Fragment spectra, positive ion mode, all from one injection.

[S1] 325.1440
71.050:21[C4H7O+] 80.949:46 82.946:9 89.060:11 97.006:8 149.023:4[C8H5O3+] 164.921:3 165.070:6[C13H9+] 179.086:100[C14H11+] 205.065:19[C15H9O+] 207.117:44[C16H15+] 209.117:4[C12H17O3+] 215.128:89 223.076:6[C15H11O2+] 237.110:46 260.091:3 279.008:3 279.160:4 279.195:3
Result: Likely formula C20H20O4 ([M+H]+, ion C20H21O4+). The spectrum may be mixed. It comes off at 1.4 min. CE 27.5.

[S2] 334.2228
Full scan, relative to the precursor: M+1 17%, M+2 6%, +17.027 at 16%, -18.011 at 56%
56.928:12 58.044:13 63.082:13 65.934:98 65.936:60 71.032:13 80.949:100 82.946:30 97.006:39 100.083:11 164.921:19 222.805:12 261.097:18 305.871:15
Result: Composition C16H32NO6+; not identified further. Another ion of the same compound would help confirm this. Much of the strong signal is not assigned to this ion. It comes off at 1.4 min. CE 27.5.

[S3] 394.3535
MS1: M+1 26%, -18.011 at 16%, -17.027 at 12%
50.969:9 54.066:9 57.071:9[C4H9+] 66.990:8 80.949:100 82.946:28 89.060:94 97.006:33 97.009:17 133.086:62 177.112:10 181.104:8 195.062:10 195.123:90[C8H19O5+] 201.063:9 216.027:9 216.943:12 260.324:11 274.235:10 275.839:11 290.336:11 335.713:10 336.851:9 338.676:9
Result: Best ion formula, uncertain: C21H48NO5+. The call may need more than this one scan. It comes off at 1.4 min. CE 27.5.
Possible structures for C21H44O5 [M+NH4]+ (probability): 2-[2-[2-(2-tridecoxyethoxy)ethoxy]ethoxy]ethanol, CCCCCCCCCCCCCOCCOCCOCCOCCO, p=0.16; CCCCCCCCCCCC(C)OCCOCCOCCOCCO (in silico), p=0.03; none of these, p=0.81

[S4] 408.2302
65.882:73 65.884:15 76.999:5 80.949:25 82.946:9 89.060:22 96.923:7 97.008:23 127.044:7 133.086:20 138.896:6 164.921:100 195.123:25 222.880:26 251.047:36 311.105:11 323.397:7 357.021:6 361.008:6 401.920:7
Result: By mass alone: 133.086 C6H13O3+, 89.060 C4H9O2+. No confident formula. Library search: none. The spectrum may be mixed. It comes off at 1.4 min. CE 27.5.

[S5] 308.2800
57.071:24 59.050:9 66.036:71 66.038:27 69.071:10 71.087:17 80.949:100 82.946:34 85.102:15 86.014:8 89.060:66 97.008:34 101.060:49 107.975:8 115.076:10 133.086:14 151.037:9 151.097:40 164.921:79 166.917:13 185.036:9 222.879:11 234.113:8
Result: Likely formula C16H34O4 ([M+NH4]+, ion C16H38NO4+). Much of the strong signal is not assigned to this ion. The spectrum may be mixed. It comes off at 1.4 min. CE 27.5.

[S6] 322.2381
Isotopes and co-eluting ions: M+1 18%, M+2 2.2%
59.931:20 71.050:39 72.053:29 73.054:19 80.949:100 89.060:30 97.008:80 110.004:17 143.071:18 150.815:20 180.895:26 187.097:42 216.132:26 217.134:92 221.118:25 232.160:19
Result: Best ion formula, uncertain: C19H32NO3+. Much of the strong signal is not assigned to this ion. It comes off at 1.5 min. CE 27.5.

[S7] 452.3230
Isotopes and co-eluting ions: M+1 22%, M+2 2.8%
57.071:8[C4H9+ from *CCCC] 73.024:4 80.949:20 82.946:7 89.060:82[C4H9O2+] 97.008:7 101.097:10[C6H13O+ from *CCOCCCC] 107.071:18[C4H11O3+] 111.045:13[C6H7O2+] 121.123:4 133.086:23[C6H13O3+] 133.982:4 145.123:71[C8H17O2+ from *CCOCCOCCCC] 149.024:6[C8H5O3+] 149.118:7[C7H17O3+] 155.071:69[C8H11O3+] 157.087:14[C8H13O3+] 157.140:4 163.133:100[C8H19O3+ from *OCCOCCOCCCC] 173.081:11[C8H13O4+] 177.112:7[C8H17O4+] 217.107:26[C10H17O5+] 239.150:9[C10H23O6+] 255.160:18 261.134:13 268.770:4 301.152:5 317.197:37
Result: Likely Bis[2-(2-butoxyethoxy)ethyl] hexandioate, CCCCOCCOCCOC(=O)CCCCC(=O)OCCOCCOCCCC (C22H42O8, [M+NH4]+). It comes off at 1.5 min. CE 27.5.
Possible structures for C22H42O8 [M+NH4]+ (probability): Bis[2-(2-butoxyethoxy)ethyl] hexandioate, CCCCOCCOCCOC(=O)CCCCC(=O)OCCOCCOCCCC, p=0.71; none of these, p=0.29

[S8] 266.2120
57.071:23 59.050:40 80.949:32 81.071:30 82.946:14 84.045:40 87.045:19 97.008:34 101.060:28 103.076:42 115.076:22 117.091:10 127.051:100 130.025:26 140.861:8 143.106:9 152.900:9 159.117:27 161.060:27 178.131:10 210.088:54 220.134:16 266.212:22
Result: By mass alone: 115.076 C6H11O2+, 103.076 C5H11O2+, 101.060 C5H9O2+, 87.045 C4H7O2+, 84.045 C4H6NO+, 81.071 C6H9+. No confident formula. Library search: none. The spectrum may be mixed. It comes off at 1.5 min. CE 27.5.

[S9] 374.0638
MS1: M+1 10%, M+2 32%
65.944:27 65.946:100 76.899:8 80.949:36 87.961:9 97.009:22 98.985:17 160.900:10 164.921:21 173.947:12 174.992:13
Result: Likely inorganic or metal-containing ion. This scan alone may not settle the call. It comes off at 1.5 min. CE 27.5.

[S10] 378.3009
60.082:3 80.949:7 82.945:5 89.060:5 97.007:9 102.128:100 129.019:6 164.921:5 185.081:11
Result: By mass alone: 102.128 C6H16N+. Formula candidates: C23H40NO3+ (35% of fragment height). Top candidate: [M+H]+ of C23H39NO3. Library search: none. The spectrum may be mixed. It comes off at 1.5 min. CE 27.5.

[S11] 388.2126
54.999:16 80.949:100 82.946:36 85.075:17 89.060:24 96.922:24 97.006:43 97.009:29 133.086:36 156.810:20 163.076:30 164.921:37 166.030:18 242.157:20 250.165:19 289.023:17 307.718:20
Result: Best ion formula, uncertain: C22H30NO5+. The call may need more than this one scan. Much of the strong signal is not assigned to this ion. The spectrum may be mixed. It comes off at 1.5 min. CE 27.5.

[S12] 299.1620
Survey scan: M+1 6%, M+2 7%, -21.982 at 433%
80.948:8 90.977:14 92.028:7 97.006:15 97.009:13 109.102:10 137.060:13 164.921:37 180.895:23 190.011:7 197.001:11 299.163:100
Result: Best ion formula, uncertain: C17H24NaO3+. Another ion of the same compound would help confirm this. It comes off at 1.5 min. CE 27.5.

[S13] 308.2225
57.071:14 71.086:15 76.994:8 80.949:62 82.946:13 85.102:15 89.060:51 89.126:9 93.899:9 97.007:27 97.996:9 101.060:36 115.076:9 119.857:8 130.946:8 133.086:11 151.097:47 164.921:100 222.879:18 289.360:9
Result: By mass alone: 133.086 C6H13O3+, 115.076 C6H11O2+, 101.060 C5H9O2+, 89.060 C4H9O2+, 85.102 C6H13+. No confident formula. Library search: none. The spectrum may be mixed. It comes off at 1.5 min. CE 27.5.

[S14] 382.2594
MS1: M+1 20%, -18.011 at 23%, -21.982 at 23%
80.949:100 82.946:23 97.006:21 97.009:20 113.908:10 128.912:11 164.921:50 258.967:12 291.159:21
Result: Best ion formula, uncertain: C21H36NO5+. This scan alone may not settle the call. Much of the strong signal is not assigned to this ion. It comes off at 1.5 min. CE 27.5.

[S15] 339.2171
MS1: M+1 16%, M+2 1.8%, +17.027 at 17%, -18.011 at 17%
57.071:7[C4H9+] 80.949:5 82.946:5 97.006:4 164.921:21 209.118:66[C12H17O3+] 222.879:8 237.113:100[C13H17O4+] 283.155:7[C15H23O5+] 293.175:4[C17H25O4+]
Result: Best ion formula, uncertain: C19H31O5+. It comes off at 1.5 min. CE 27.5.

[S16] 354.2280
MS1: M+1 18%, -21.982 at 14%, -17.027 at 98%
57.071:47[C4H9+] 59.050:20[C3H7O+] 61.062:4 80.949:15 82.946:6 87.045:14[C4H7O2+] 88.113:5 90.977:7 91.970:4 97.006:7 97.009:8 101.097:4[C6H13O+] 103.076:100[C5H11O2+] 129.055:4[C6H9O3+] 164.921:7 175.134:6[C9H19O3+] 180.895:5 199.858:4 207.102:12[C12H15O3+] 215.948:4 231.138:10 235.098:7 238.760:4 249.149:6[C15H21O3+] 253.144:23[C14H21O4+] 291.160:21[C17H23O4+] 301.862:4 337.202:6[C19H29O5+]
Result: Best ion formula, uncertain: C19H32NO5+. It comes off at 1.5 min. CE 27.5.

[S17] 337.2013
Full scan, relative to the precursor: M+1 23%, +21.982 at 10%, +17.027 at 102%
52.008:3 57.071:100[C4H9+] 78.904:3 80.949:39 82.946:7 90.977:5 97.007:11 101.024:5[C4H5O3+] 135.030:3 151.039:7[C8H7O3+] 164.921:7 185.177:3 189.128:7[C13H17O+] 197.082:5[C10H13O4+] 203.107:3 207.102:38[C12H15O3+] 231.138:31[C15H19O2+] 235.098:8[C13H15O4+] 249.149:14[C15H21O3+] 253.144:14[C14H21O4+] 263.165:17[C16H23O3+] 291.159:18[C17H23O4+] 303.891:4 337.201:5[precursor]
Result: Best ion formula, uncertain: C19H29O5+. It comes off at 1.5 min. CE 27.5.

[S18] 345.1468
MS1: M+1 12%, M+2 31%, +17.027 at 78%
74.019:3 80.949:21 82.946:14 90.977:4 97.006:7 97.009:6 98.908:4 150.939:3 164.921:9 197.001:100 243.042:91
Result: Composition C18H26KO4+; not identified further. Another ion of the same compound would help confirm this. Much of the strong signal is not assigned to this ion. It comes off at 1.6 min. CE 27.5.

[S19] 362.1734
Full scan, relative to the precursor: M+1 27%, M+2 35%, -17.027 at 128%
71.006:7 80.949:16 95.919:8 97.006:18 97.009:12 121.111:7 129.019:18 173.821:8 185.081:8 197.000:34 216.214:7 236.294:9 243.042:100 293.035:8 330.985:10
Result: Best ion formula, uncertain: C18H29KNO4+. Another ion of the same compound would help confirm this. Much of the strong signal is not assigned to this ion. It comes off at 1.6 min. CE 27.5.

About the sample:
Sample origin: Homo sapiens
Mass spectrometer: Thermo Q Exactive Orbitrap
Preparation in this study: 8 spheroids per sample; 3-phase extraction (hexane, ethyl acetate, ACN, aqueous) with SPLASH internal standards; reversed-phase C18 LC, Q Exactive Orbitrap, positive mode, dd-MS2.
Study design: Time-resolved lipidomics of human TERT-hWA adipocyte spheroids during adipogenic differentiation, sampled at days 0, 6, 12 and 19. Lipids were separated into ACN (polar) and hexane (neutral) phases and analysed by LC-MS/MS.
Treatment: adipogenic differentiation cocktail
Strain: TERT-hWA
Time: day 6
Method: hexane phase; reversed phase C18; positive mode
Extract: hexane phase
Material: Adipocyte spheroids
Study: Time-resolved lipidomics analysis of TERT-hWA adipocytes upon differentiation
